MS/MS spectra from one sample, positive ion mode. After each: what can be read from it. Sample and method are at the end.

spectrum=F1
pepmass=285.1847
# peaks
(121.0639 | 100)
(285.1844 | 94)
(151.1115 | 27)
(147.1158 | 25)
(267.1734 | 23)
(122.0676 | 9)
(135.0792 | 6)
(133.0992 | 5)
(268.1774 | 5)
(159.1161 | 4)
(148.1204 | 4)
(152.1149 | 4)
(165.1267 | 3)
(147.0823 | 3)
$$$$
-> Precursor loses H2O to 267.1734. Likely Androsta-1,4-Dien-3,17-Dione, CC12C=CC(=O)C=C1CCC1C2CCC2(C)C(=O)CCC12 (C19H24O2, [M+H]+). Likely class: Steroids and steroid derivatives. Observed at 4.5 min.
Ranked candidates for C19H24O2 [M+H]+: Androsta-1,4-Dien-3,17-Dione, CC12C=CC(=O)C=C1CCC1C2CCC2(C)C(=O)CCC12 (0.76); CC12CCC3C(CCC4=CC(=O)C=CC43C)C1CC(=O)C2 (0.10); not listed (0.14)

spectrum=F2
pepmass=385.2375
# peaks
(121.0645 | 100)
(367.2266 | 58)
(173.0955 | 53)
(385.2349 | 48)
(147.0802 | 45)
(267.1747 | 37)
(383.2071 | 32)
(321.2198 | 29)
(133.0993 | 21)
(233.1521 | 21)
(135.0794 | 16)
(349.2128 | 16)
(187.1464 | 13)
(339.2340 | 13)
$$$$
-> Precursor loses H2O to 367.2266, CH2O2 + H2O to 321.2198. C24H33O4+; most likely C24H32O4 as [M+H]+. No structure assigned. Likely class: Steroids and steroid derivatives. Observed at 4.5 min.
Ranked candidates for C24H32O4 [M+H]+: CC(C=CC(=O)O)C1CCC2C3CCC4=CC(=O)C=CC4(C)C3CC(O)C12C (0.10); CC12C=CC(=O)C=C1CCC1C2CCC2(C)C1C1CCC1C2(O)CCC(=O)O (0.09); CC(=O)C1(C(C)C(=O)O)CCC2C3CCC4=CC(=O)C=CC4(C)C3CCC21C (0.03); not listed (0.78)

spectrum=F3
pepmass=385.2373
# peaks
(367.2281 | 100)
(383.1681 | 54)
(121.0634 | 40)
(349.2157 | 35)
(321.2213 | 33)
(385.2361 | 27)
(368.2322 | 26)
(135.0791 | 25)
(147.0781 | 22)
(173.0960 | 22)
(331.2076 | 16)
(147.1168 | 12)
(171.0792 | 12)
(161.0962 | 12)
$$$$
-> Precursor loses 2 H2O to 349.2157, CH2O2 + H2O to 321.2213. Best ion formula, uncertain: C24H33O4+. A better scan would help confirm this. Observed at 4.6 min.

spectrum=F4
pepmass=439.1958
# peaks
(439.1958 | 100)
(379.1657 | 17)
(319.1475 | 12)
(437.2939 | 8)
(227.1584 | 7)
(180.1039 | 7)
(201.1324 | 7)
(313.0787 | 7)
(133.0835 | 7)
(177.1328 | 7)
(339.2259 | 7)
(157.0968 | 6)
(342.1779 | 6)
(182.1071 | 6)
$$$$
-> No confident formula. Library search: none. Observed at 4.6 min.

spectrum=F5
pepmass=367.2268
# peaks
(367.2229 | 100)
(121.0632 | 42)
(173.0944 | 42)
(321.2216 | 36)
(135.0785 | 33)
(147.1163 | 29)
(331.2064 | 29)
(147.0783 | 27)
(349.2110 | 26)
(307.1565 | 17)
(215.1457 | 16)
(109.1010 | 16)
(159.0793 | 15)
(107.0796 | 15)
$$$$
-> Best ion formula, uncertain: C24H31O3+. Observed at 4.6 min.

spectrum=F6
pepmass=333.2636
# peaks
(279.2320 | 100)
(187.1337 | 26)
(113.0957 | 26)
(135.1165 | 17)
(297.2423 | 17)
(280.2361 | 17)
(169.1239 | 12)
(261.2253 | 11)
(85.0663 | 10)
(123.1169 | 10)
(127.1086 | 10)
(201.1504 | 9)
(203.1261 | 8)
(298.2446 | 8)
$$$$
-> Precursor loses 2 H2O to 297.2423, 3 H2O to 279.2320. Composition C18H37O5+; not identified further. A better scan would help confirm this. Observed at 4.8 min.

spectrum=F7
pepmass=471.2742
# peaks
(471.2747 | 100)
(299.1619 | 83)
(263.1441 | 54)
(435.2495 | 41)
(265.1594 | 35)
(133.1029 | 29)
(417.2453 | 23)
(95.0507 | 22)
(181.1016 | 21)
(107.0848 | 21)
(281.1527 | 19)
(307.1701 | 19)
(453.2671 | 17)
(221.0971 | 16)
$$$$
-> By mass alone: 107.0848 C8H11+. No confident formula. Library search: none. Observed at 4.5 min.

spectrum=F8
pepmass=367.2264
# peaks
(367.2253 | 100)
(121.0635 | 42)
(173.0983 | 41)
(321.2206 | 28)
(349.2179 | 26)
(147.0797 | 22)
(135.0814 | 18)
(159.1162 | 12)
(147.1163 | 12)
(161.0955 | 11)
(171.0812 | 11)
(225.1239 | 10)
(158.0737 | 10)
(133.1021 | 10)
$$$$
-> Precursor loses CH2O2 to 321.2206. Composition C24H31O3+; not identified further. A better scan would help confirm this. Observed at 4.6 min.

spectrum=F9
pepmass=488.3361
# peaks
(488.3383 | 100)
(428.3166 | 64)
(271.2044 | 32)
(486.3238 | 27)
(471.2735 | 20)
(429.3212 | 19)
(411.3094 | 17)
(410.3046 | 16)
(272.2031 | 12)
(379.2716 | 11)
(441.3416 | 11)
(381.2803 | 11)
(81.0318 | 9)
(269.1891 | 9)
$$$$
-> No confident formula. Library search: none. Observed at 4.5 min.

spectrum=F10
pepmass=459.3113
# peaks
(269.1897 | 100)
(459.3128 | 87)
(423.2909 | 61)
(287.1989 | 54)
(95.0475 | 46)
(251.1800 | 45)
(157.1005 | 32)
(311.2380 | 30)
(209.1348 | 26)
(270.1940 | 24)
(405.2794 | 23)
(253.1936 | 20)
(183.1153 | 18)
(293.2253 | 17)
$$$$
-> Precursor loses 3 H2O to 405.2794. By mass alone: 157.1005 C12H13+. No confident formula. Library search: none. Observed at 4.4 min.

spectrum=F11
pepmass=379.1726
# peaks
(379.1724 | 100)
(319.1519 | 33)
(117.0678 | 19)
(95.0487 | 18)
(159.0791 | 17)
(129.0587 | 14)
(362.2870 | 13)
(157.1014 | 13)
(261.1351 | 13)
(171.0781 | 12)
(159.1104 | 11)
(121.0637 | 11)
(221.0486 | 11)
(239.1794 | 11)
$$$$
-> Best ion formula, uncertain: C18H28NaO7+. A better scan would help confirm this. Observed at 4.5 min.

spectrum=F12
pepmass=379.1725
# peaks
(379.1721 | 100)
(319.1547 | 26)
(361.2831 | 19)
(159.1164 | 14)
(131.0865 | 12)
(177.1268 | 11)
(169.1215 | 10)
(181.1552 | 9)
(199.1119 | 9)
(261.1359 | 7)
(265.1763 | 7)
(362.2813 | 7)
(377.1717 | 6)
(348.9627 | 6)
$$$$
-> Best ion formula, uncertain: C18H28NaO7+. A better scan would help confirm this. Observed at 4.5 min.

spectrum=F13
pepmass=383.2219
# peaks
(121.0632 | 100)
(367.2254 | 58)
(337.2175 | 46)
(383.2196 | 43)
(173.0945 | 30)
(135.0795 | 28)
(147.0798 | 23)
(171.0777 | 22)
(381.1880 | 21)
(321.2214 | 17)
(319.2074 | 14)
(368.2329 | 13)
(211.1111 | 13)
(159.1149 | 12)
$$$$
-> Best ion formula, uncertain: C24H31O4+. A better scan would help confirm this. Observed at 4.6 min.

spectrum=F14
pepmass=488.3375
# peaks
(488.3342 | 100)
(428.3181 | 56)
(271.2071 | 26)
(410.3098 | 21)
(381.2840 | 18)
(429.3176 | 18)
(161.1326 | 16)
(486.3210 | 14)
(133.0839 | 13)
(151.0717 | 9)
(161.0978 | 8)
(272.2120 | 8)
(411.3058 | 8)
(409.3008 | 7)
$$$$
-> Best ion formula, uncertain: C29H46NO5+. Observed at 4.5 min.

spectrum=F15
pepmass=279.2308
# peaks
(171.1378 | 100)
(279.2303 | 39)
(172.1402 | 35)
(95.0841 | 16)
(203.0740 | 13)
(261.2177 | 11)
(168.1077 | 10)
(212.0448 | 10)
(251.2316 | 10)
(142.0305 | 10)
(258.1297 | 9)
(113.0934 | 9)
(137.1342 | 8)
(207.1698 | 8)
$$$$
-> Best ion formula, uncertain: C18H31O2+. Observed at 4.8 min.

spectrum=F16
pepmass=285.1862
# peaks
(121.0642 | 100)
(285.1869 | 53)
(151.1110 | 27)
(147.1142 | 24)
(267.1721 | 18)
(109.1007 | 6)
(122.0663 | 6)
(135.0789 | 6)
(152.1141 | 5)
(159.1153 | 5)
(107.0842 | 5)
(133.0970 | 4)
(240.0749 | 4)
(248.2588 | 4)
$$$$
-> By mass alone: 151.1110 C10H15O+, 121.0642 C8H9O+, 109.1007 C8H13+. No confident formula. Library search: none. Observed at 4.5 min.

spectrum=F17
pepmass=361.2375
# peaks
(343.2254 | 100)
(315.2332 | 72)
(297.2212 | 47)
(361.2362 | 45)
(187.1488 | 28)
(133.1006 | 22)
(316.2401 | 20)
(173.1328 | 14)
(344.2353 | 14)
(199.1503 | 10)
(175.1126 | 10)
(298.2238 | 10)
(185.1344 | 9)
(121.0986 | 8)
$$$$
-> Precursor loses H2O to 343.2254, CH2O2 + H2O to 297.2212. Composition C22H33O4+; not identified further. A better scan would help confirm this. Observed at 4.6 min.

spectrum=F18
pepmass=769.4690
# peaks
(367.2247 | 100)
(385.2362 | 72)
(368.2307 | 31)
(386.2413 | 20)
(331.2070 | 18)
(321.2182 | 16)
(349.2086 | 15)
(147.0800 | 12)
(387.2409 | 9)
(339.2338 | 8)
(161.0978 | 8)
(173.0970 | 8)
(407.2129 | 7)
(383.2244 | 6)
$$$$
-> Best ion formula, uncertain: C48H65O8+. Observed at 4.6 min.

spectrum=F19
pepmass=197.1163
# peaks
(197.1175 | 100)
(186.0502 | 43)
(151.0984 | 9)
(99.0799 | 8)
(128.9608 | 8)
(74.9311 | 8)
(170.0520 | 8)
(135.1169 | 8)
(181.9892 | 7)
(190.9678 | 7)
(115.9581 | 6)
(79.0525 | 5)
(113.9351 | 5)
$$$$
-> Best ion formula, uncertain: C11H17O3+. A better scan would help confirm this. Observed at 4.8 min.

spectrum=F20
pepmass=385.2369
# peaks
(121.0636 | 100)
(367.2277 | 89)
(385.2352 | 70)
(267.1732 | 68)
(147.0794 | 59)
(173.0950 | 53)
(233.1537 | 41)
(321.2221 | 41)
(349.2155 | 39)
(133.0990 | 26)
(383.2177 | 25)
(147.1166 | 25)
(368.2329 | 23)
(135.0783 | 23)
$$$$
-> Precursor loses 2 H2O to 349.2155. C24H33O4+; most likely C24H32O4 as [M+H]+. No structure assigned. Likely class: Steroids and steroid derivatives. Observed at 4.5 min.
Ranked candidates for C24H32O4 [M+H]+: CC(C=CC(=O)O)C1CCC2C3CCC4=CC(=O)C=CC4(C)C3CC(O)C12C (0.10); CC12C=CC(=O)C=C1CCC1C2CCC2(C)C1C1CCC1C2(O)CCC(=O)O (0.09); CC(=O)C1(C(C)C(=O)O)CCC2C3CCC4=CC(=O)C=CC4(C)C3CCC21C (0.03); not listed (0.78)

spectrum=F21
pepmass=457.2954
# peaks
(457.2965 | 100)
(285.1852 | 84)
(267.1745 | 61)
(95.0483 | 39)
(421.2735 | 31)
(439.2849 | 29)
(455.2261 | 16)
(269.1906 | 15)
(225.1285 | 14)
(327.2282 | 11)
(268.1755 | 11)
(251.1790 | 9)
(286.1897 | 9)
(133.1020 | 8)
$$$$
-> Precursor loses 2 H2O to 421.2735. Tentative formulas, best first: C23H46NaO5S+ 0.15. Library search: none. Observed at 4.6 min.

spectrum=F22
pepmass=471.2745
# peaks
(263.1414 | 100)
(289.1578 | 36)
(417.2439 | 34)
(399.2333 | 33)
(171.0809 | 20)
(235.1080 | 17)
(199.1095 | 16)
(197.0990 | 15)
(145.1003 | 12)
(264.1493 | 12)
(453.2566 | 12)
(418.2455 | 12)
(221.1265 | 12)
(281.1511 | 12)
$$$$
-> Best ion formula, uncertain: C28H39O6+. Observed at 4.6 min.

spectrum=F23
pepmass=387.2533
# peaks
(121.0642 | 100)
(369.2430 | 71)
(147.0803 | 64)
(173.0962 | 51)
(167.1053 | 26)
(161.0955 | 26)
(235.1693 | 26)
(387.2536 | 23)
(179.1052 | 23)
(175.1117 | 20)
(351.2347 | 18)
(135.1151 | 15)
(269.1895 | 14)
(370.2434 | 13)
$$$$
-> Best ion formula, uncertain: C24H35O4+. A better scan would help confirm this. Observed at 4.7 min.
Ranked candidates for C24H34O4 [M+H]+: 3,12-Dioxochol-4-en-24-oic Acid, CC(CCC(=O)O)C1CCC2C3CCC4=CC(=O)CCC4(C)C3CC(=O)C12C (0.10); 3,12-Dioxo-5beta-chol-8(14)-en-24-oic Acid, CC(CCC(=O)O)C1CCC2=C3CCC4CC(=O)CCC4(C)C3CC(=O)C21C (0.07); 7,12-Dioxochol-5-en-24-oic Acid, CC(CCC(=O)O)C1CCC2C3C(=O)C=C4CCCCC4(C)C3CC(=O)C12C (0.07); CC(CCC(=O)O)C1CCC2C3C(O)=CC4=CC(=O)CCC4(C)C3CCC12C (0.05); 3,12-Dioxo-5beta-chol-7-en-24-oic Acid, CC(CCC(=O)O)C1CCC2C3=CCC4CC(=O)CCC4(C)C3CC(=O)C21C (0.04); not listed (0.67)

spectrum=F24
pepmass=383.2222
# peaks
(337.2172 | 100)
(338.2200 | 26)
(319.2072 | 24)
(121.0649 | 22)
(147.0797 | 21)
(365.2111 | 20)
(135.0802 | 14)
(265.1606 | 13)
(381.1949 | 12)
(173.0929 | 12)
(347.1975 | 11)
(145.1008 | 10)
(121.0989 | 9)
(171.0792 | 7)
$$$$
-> Precursor loses H2O to 365.2111. Composition C24H31O4+; not identified further. A better scan would help confirm this. Observed at 4.6 min.

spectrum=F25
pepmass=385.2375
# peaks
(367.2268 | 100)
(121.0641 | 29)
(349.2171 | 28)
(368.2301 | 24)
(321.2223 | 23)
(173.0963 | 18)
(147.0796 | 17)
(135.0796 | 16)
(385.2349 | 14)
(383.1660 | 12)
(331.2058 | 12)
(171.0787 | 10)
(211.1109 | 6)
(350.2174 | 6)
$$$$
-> Precursor loses 3 H2O to 331.2058. Composition C24H33O4+; not identified further. A better scan would help confirm this. Observed at 4.6 min.

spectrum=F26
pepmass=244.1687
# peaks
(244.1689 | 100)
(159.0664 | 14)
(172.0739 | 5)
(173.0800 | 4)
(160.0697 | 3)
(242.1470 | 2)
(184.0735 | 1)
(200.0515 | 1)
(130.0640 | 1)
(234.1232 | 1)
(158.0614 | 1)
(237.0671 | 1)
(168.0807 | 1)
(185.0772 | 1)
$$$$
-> Likely HHQ, CCCCCCCc1cc(=O)c2ccccc2[nH]1 (C16H21NO, [M+H]+). Likely class: Quinolines and derivatives. A better scan would help confirm this. Observed at 4.6 min.
Ranked candidates for C16H21NO [M+H]+: HHQ, CCCCCCCc1cc(=O)c2ccccc2[nH]1 (0.87); not listed (0.13)

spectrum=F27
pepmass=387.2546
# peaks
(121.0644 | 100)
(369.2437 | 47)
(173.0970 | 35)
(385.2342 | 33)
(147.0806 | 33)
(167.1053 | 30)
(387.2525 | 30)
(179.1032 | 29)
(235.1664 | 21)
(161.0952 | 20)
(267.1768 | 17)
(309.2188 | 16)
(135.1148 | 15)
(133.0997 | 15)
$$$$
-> Precursor loses H2O to 369.2437. Best ion formula, uncertain: C24H35O4+. A better scan would help confirm this. Observed at 4.7 min.

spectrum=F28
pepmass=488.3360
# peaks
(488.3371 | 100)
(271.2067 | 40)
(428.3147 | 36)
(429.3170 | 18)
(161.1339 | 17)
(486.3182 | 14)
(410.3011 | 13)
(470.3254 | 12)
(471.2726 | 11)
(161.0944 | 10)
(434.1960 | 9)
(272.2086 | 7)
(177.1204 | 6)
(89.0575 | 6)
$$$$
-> Precursor loses C2H4O2 to 428.3147. Best ion formula, uncertain: C29H46NO5+. Observed at 4.5 min.

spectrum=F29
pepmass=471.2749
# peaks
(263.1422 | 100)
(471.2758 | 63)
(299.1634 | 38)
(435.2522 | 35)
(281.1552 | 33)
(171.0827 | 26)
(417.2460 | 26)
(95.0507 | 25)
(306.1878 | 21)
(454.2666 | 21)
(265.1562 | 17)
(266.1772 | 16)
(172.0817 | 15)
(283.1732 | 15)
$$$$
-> Precursor loses 2 H2O to 435.2522. No confident formula. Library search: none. Observed at 4.5 min.

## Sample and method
Organism or sample type: Homo sapiens
Instrument: maXis impact HD
Run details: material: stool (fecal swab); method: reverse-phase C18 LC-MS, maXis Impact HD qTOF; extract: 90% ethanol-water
Dataset: American Gut Phase 1 - Metabolomics
